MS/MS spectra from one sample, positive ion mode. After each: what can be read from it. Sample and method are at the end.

{"spectrum": "S1", "precursor_mz": 579.5325, "charge_state": "1+", "mz": [579.5338,95.0853,109.1010,123.1167,97.1009,239.2369,111.1167,137.1325,267.2688,151.1480,135.1171,121.1011,165.1636,125.1325,221.2263,265.2530,249.2573,266.2562], "intensity": [999,322,241,146,137,125,67,64,63,35,25,25,23,23,19,19,19,17], "annotation": ["precursor","C7H11+","C8H13+","C9H15+","C7H13+","C16H31O+","C8H15+","C10H17+","C18H35O+","C11H19+","C10H15+","C9H13+","C12H21+","C9H17+","C16H29+","C18H33O+","C18H33+",""]}
Annotation: Tentative composition C37H71O4+. Retention 1721 s.

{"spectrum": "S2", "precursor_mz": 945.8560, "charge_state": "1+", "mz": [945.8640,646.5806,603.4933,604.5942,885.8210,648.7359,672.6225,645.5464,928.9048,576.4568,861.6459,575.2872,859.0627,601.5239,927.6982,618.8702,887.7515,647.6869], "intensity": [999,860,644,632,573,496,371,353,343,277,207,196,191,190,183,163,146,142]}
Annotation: Tentative composition C59H113N2O6+. Another ion of the same compound would help confirm this. Retention 1724 s.

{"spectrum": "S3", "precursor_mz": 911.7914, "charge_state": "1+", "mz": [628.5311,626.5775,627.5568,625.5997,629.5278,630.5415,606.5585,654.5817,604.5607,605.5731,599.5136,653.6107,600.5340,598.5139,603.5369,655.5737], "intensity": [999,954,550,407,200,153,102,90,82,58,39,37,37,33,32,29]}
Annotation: Tentative composition C57H106NaO6+. The selected precursor is its M+2 isotope peak. Retention 1726 s.

{"spectrum": "S4", "precursor_mz": 883.7705, "charge_state": "1+", "mz": [627.4965,599.4873,601.4779,600.5402,628.5338,605.4893,602.4521,577.4755,579.5240,629.5815], "intensity": [999,907,795,136,130,109,90,79,77,21], "annotation": ["C38H68NaO5+","","C36H66NaO5+","","","","","","",""]}
Annotation: Ion C55H104NaO6+, likely [M+Na]+ of C55H104O6; structure open. Likely class: Glycerolipids. This scan alone may not settle the call. Estimated probability 0.92. Retention 1728 s.

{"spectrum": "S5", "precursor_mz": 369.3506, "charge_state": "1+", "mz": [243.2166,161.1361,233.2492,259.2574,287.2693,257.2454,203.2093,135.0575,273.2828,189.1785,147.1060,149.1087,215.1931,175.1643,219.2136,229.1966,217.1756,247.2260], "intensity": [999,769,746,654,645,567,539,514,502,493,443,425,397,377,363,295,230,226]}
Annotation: Tentative composition C27H45+. This scan alone may not settle the call. Much of the strong signal is not assigned to this ion. Retention 1730 s.

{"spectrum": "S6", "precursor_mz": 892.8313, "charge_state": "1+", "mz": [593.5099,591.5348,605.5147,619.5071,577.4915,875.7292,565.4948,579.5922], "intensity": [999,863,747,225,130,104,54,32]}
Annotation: Composition C56H110NO6+; not identified further. This scan alone may not settle the call. Retention 1730 s.

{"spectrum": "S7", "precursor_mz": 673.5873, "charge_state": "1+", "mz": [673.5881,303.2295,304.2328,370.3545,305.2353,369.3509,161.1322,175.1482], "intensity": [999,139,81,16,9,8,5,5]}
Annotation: Tentative composition C47H77O2+. This scan alone may not settle the call. Retention 1731 s.

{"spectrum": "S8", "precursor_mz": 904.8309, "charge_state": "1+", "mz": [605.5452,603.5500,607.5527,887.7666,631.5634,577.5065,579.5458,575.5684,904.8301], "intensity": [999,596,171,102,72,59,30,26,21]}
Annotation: Composition C57H110NO6+; not identified further. This scan alone may not settle the call. Retention 1732 s.

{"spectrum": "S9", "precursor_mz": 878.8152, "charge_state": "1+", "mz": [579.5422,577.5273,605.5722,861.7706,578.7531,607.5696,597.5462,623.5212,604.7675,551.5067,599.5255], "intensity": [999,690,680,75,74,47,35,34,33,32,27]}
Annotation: Composition C55H108NO6+; not identified further. This scan alone may not settle the call. Retention 1733 s.

{"spectrum": "S10", "precursor_mz": 945.8575, "charge_state": "1+", "mz": [646.5860,95.0851,604.5366,645.5831,648.5978,576.5113,265.2524,121.1013,603.5342,672.5955,109.1009,135.1165,97.1005,111.1171,149.1334,632.5795,643.5616,891.9067], "intensity": [999,362,347,345,301,261,249,226,198,196,181,158,150,146,140,139,131,125], "annotation": ["","C7H11+","","C42H77O4+","","C37H68O4+•","C18H33O+","C9H13+","C39H71O4+","","C8H13+","C10H15+","C7H13+","C8H15+","C11H17+","C37H78NO6+","C37H75N2O6+",""]}
Annotation: Tentative composition C59H113N2O6+. Another ion of the same compound would help confirm this. Estimated probability 0.75. Retention 1733 s.

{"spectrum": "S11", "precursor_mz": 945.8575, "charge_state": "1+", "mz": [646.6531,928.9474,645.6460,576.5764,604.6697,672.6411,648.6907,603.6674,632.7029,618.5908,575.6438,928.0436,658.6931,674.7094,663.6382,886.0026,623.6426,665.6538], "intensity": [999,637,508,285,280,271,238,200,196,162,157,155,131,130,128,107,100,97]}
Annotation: Tentative composition C59H113N2O6+. Another ion of the same compound would help confirm this. Retention 1733 s.

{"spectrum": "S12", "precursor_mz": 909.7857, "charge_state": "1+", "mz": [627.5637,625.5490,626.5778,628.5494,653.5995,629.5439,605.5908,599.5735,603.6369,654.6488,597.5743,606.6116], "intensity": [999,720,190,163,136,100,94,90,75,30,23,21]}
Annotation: Composition C57H106NaO6+; not identified further. This scan alone may not settle the call. Retention 1735 s.

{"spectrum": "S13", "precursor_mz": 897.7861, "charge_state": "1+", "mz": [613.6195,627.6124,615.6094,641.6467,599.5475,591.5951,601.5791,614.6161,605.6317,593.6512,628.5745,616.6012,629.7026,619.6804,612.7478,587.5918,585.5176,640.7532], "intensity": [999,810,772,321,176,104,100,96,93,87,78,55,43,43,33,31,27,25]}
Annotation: Tentative composition C56H106NaO6+. This scan alone may not settle the call. Retention 1736 s.

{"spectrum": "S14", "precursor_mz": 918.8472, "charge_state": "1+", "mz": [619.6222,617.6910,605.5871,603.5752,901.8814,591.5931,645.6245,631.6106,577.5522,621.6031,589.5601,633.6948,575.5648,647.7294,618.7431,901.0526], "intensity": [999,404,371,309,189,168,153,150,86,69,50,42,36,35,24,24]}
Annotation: Tentative composition C58H112NO6+. Retention 1737 s.

{"spectrum": "S15", "precursor_mz": 933.8569, "charge_state": "1+", "mz": [634.5838,604.5386,651.5345,633.5813,629.5527,603.5337,95.0852,575.4973,109.1008,636.5993,123.1163,631.5646,576.5078,597.4825,625.5181,632.5580,660.5970,571.7028], "intensity": [999,713,683,512,430,403,364,333,307,279,266,255,242,222,211,203,191,165], "annotation": ["","","","C41H77O4+","","C39H71O4+","C7H11+","C32H67N2O6+","C8H13+","","C9H15+","C41H75O4+","","C34H65N2O6+","","C40H74NO4+","",""]}
Annotation: Tentative composition C58H113N2O6+. Estimated probability 0.79. Retention 1738 s.

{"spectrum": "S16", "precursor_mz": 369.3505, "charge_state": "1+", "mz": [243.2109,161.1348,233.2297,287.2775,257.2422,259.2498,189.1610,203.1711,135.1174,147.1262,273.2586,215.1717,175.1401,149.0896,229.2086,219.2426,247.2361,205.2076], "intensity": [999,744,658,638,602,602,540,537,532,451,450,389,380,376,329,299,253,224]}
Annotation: Tentative composition C27H45+. Much of the strong signal is not assigned to this ion. Retention 1740 s.

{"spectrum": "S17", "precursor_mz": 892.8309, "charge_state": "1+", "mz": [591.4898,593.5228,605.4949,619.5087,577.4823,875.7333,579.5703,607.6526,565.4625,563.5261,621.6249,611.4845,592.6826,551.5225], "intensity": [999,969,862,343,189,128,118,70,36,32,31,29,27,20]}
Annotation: Tentative composition C56H110NO6+. Much of the strong signal is not assigned to this ion. Retention 1741 s.

{"spectrum": "S18", "precursor_mz": 671.5721, "charge_state": "1+", "mz": [303.2296,671.5739,369.3514,161.1325,147.1171,135.1171,149.1327,109.1010,175.1480,243.2108,95.0854,123.1167,215.1794], "intensity": [999,822,172,63,62,43,34,33,31,25,25,22,21], "annotation": ["C18H32NaO2+","precursor","C27H45+","C12H17+","C11H15+","C10H15+","","","","","","",""]}
Annotation: A weak lead: CE 18:2, C45H76O2, [M+Na]+. Estimated probability 0.58. Retention 1741 s.

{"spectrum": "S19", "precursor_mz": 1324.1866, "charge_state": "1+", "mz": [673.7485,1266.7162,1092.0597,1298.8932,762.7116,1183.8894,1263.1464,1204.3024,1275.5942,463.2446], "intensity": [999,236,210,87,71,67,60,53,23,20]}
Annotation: Tentative composition C90H156NaO4+. Another ion of the same compound would help confirm this. Much of the strong signal is not assigned to this ion. Retention 1746 s.

{"spectrum": "S20", "precursor_mz": 1019.9490, "charge_state": "1+", "mz": [1019.9504,369.3513,161.1326,737.6953,135.1169,147.1167,95.0852,109.1011,149.1326,175.1481,689.6234,287.2730,697.6671,121.1010,259.2419,123.1175,163.1478,247.2428], "intensity": [999,420,179,167,158,140,139,119,118,89,86,79,71,71,70,68,67,65], "annotation": ["precursor","C27H45+","C12H17+","C54H89+","C10H15+","C11H15+","C7H11+","C8H13+","C11H17+","C13H19+","C48H81O2+","C21H35+","C51H85+","C9H13+","C19H31+","C9H15+","C12H19+","C18H31+"]}
Annotation: Ion C72H123O2+, likely [M+H]+ of C72H122O2; structure open. This scan alone may not settle the call. Estimated probability 0.70. Retention 1746 s.
Candidates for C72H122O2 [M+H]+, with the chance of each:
CC(C)CCCC(C)C1CCC2C3CC=C4CC(CCCCCCCCC=CCCCCCCCC(=O)OC5CCC6(C)C(=CCC7C6CCC6(C)C(C(C)CCCC(C)C)CCC76)C5)CCC4(C)C3CCC12C 25%
none of these 75%

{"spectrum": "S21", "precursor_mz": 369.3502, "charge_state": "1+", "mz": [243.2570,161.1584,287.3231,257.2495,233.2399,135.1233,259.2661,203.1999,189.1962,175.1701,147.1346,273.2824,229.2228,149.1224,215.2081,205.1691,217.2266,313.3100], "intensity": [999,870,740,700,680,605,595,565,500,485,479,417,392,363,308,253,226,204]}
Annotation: Tentative composition C27H45+. This scan alone may not settle the call. Much of the strong signal is not assigned to this ion. Retention 1749 s.

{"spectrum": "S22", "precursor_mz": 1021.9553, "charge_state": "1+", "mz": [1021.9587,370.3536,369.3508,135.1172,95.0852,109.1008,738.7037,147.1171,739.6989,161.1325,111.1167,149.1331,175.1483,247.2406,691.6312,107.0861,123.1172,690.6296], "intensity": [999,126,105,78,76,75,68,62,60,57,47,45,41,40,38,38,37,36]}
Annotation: Tentative composition C72H123O2+. The selected precursor is its M+2 isotope peak. Estimated probability 0.56. Retention 1750 s.

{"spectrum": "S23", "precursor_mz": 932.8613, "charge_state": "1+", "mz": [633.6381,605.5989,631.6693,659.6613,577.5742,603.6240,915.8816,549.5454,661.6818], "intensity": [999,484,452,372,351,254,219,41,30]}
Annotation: Composition C59H114NO6+; not identified further. This scan alone may not settle the call. Retention 1752 s.

{"spectrum": "S24", "precursor_mz": 911.8013, "charge_state": "1+", "mz": [911.8032,627.5322,605.5501,607.5663,629.5475,628.5365,606.5541,608.5697,630.5515,633.5809,655.5629,577.5193,599.5010,95.0853,265.2528,109.1011,267.2681,97.1010], "intensity": [999,189,173,95,80,60,51,28,25,24,23,19,17,13,11,10,10,9], "annotation": ["precursor","C39H72NaO4+","","C39H75O4+","","","","","","","C41H76NaO4+","C37H69O4+","C37H68NaO4+","C7H11+","C18H33O+","C8H13+","C18H35O+","C7H13+"]}
Annotation: Ion C57H108NaO6+, likely [M+Na]+ of C57H108O6; structure open. Likely class: Glycerolipids. Estimated probability 0.87. Retention 1755 s.

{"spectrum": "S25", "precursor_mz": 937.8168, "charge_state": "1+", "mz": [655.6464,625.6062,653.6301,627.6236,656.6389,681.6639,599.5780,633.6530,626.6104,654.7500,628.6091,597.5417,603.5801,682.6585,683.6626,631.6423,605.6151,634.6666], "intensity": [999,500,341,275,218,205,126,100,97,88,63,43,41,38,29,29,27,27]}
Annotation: Composition C59H110NaO6+; not identified further. This scan alone may not settle the call. Retention 1756 s.

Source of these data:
MS platform: LTQ Velos ETD
This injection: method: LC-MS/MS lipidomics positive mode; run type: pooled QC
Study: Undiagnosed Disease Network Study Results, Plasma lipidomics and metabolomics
